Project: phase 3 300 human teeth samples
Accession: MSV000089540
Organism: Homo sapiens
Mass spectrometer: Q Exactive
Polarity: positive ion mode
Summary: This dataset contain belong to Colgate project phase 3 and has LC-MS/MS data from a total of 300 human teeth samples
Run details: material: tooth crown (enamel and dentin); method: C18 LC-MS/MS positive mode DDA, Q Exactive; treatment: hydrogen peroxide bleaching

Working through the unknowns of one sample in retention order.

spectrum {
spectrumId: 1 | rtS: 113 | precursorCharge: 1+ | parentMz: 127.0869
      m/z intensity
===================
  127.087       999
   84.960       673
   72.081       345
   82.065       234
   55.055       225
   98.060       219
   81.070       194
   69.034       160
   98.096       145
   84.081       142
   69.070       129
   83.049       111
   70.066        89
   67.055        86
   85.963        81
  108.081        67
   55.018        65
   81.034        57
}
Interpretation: Tentative composition C6H11N2O+. Confidence 0.63.
Annotated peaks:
  55.018 C3H3O+ loss of C3H8N2
  55.055 C4H7+ loss of C2H4N2O
  67.055 C5H7+ loss of CH4N2O
  69.034 C4H5O+ loss of C2H6N2
  69.070 C5H9+ loss of CH2N2O
  70.066 C4H8N+ loss of C2H3NO
  72.081 C4H10N+ loss of C2HNO
  81.034 C5H5O+ loss of CH6N2
  82.065 C5H8N+ loss of CH3NO
  83.049 C5H7O+ loss of CH4N2
  84.081 C5H10N+ loss of HNCO
  98.060 C5H8NO+ loss of CH3N
  127.087 precursor

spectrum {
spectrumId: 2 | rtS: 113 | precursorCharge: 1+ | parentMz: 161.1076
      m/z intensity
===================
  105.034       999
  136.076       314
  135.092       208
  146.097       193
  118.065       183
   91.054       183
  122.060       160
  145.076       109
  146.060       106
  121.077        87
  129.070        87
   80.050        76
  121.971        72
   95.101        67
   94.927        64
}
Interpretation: Tentative composition C10H13N2+. This scan alone may not settle the call. Much of the strong signal is not assigned to this ion.

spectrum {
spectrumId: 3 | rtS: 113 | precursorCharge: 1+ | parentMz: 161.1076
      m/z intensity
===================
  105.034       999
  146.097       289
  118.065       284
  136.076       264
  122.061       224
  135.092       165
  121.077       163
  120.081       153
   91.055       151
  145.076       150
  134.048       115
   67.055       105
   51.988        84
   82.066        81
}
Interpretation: Tentative composition C10H13N2+. This scan alone may not settle the call. Much of the strong signal is not assigned to this ion.

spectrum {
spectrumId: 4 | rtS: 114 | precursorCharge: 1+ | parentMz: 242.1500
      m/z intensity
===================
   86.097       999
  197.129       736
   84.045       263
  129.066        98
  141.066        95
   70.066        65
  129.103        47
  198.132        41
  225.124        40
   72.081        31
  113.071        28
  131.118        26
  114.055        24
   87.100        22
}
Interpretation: Tentatively CC(C)CC1NC(=O)C(CCC(N)=O)NC1=O or a related isomer (C11H19N3O3, [M+H]+). Likely class: Carboxylic acids and derivatives. Confidence 0.51.
Annotated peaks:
  70.066 C4H8N+
  84.045 C4H6NO+
  86.097 C5H12N+
  129.066 C5H9N2O2+
  129.103 C6H13N2O+
  141.066 C6H9N2O2+
  197.129 C10H17N2O2+ loss of CH3NO
Structure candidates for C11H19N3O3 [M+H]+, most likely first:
  CC(C)CC1NC(=O)C(CCC(N)=O)NC1=O 0.51
  CC(C)CC(NC(=O)C1CCC(=O)N1)C(N)=O 0.14
  other 0.35

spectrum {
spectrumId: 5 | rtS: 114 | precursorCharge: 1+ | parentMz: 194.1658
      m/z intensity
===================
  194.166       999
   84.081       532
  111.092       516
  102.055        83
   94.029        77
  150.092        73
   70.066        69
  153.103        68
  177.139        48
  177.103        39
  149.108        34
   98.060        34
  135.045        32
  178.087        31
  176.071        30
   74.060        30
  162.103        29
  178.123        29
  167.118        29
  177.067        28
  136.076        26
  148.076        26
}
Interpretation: Tentative composition C11H20N3+. Confidence 0.75.
Annotated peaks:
  70.066 C4H8N+
  84.081 C5H10N+
  111.092 C6H11N2+ loss of C5H9N
  149.108 C9H13N2+ loss of C2H7N
  177.139 C11H17N2+ loss of NH3
  194.166 precursor

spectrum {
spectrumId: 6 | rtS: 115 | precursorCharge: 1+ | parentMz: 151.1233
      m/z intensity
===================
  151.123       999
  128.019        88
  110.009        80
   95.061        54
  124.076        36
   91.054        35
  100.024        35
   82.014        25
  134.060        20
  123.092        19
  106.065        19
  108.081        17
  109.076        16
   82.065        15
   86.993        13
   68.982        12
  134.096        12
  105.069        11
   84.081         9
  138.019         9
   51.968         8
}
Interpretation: Tentative composition C9H15N2+. This scan alone may not settle the call.

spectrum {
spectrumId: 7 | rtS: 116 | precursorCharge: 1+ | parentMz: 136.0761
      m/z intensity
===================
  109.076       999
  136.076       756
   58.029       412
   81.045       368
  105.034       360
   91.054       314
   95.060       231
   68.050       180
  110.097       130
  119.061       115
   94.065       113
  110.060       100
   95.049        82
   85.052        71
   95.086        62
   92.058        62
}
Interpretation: The ion is C8H10NO+.

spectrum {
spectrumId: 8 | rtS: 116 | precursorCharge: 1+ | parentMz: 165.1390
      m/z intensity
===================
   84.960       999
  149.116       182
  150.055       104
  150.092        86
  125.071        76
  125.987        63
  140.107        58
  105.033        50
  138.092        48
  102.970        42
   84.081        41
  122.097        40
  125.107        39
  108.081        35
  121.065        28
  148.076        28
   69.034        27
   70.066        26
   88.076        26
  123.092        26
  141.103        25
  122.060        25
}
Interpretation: The ion is C10H17N2+. This scan alone may not settle the call. Much of the strong signal is not assigned to this ion.

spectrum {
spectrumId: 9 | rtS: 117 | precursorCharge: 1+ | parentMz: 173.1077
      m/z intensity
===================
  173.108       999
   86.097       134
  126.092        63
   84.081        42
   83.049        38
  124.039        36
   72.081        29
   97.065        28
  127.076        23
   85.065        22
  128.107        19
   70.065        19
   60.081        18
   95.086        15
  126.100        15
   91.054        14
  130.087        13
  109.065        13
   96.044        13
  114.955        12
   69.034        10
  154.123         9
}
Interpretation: Tentative composition C11H13N2+.

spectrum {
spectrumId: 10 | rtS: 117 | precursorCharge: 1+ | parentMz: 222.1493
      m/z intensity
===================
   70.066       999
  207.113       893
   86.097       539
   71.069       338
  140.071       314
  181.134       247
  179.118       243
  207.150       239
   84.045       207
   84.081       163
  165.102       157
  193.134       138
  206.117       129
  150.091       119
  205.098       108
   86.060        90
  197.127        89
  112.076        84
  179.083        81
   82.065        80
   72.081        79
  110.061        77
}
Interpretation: The ion is C13H20NO2+. This scan alone may not settle the call. Confidence 0.97.
Annotated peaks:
  70.066 C4H8N+
  72.081 C4H10N+
  82.065 C5H8N+
  84.045 C4H6NO+
  84.081 C5H10N+
  86.060 C4H8NO+
  86.097 C5H12N+
  110.061 C6H8NO+
  112.076 C6H10NO+
  140.071 C7H10NO2+ loss of C6H10
  150.091 C9H12NO+ loss of C4H8O
  206.117 C12H16NO2+ loss of CH4

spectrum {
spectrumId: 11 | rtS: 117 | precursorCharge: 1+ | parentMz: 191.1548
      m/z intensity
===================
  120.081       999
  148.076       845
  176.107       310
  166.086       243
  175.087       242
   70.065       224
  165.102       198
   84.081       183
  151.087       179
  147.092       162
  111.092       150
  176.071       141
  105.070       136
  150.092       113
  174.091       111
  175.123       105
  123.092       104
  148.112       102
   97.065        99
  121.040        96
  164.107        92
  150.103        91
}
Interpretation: Tentative composition C12H19N2+. This scan alone may not settle the call. Much of the strong signal is not assigned to this ion.

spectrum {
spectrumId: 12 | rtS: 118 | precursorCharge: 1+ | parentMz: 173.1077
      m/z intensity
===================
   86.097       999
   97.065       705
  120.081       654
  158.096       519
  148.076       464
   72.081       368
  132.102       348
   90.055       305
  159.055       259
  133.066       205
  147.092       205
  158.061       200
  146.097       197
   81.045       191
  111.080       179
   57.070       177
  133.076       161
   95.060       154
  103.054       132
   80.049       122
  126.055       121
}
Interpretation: Tentative composition C11H13N2+. This scan alone may not settle the call.

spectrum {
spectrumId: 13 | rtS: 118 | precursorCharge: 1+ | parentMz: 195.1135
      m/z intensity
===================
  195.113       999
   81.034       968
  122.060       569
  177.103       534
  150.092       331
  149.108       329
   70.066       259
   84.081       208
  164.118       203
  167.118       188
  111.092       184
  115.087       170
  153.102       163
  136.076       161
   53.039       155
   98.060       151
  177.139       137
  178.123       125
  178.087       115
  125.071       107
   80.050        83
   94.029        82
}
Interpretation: C10H15N2O2+; most likely C10H14N2O2 as [M+H]+. No structure assigned. Confidence 0.85.
Annotated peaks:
  53.039 C4H5+
  70.066 C4H8N+
  80.050 C5H6N+
  81.034 C5H5O+
  84.081 C5H10N+
  94.029 C5H4NO+
  98.060 C5H8NO+ loss of C5H7NO
  111.092 C6H11N2+ loss of C4H4O2
  115.087 C5H11N2O+ loss of C5H4O
  122.060 C7H8NO+ loss of C3H7NO
  125.071 C6H9N2O+ loss of C4H6O
  136.076 C8H10NO+ loss of C2H5NO
  149.108 C9H13N2+ loss of CH2O2
  150.092 C9H12NO+ loss of CH3NO
  153.102 C8H13N2O+ loss of C2H2O
  167.118 C9H15N2O+ loss of CO
  177.103 C10H13N2O+ loss of H2O
  178.087 C10H12NO2+ loss of NH3
  195.113 precursor

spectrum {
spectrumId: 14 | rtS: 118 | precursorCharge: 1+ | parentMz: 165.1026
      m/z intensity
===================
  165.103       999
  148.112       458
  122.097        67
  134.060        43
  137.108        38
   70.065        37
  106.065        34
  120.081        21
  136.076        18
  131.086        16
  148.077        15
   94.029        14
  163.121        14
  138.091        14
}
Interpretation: Tentative composition C9H13N2O+.

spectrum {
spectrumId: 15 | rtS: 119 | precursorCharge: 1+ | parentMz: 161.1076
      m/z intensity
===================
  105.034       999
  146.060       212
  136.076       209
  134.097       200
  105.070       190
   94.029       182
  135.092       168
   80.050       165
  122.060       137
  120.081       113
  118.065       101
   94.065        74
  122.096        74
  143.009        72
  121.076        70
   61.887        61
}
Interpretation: Tentative composition C10H13N2+. Much of the strong signal is not assigned to this ion.
